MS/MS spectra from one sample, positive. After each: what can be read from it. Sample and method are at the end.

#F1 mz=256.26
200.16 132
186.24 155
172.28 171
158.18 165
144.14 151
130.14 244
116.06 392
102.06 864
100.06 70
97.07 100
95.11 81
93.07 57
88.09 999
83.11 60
Ion formula probably C16H34NO+. This spectrum alone may not be enough to confirm it. tR 53.5 min. Energy setting: 35.

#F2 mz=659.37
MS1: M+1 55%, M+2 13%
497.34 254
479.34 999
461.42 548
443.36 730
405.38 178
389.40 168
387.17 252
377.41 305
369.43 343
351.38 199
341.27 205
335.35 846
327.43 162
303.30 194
Ion formula probably C33H55O13+. This spectrum alone may not be enough to confirm it. tR 33.8 min. Energy setting: 35.

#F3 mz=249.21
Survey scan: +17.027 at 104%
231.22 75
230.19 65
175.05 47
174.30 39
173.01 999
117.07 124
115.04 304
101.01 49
Ion formula probably C13H29O4+. This spectrum alone may not be enough to confirm it. tR 20.6 min. Energy setting: 35.

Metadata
Organism listed for the study: Solanum melongena
Instrument: LTQ-FT (Thermo Fisher Scientific)
Sample: cultivar: Senryounigou; tissue: flesh of fruit; organism: Solanum melongena
Title: Comparison of metabolites among eggplant fruit tissues
Repository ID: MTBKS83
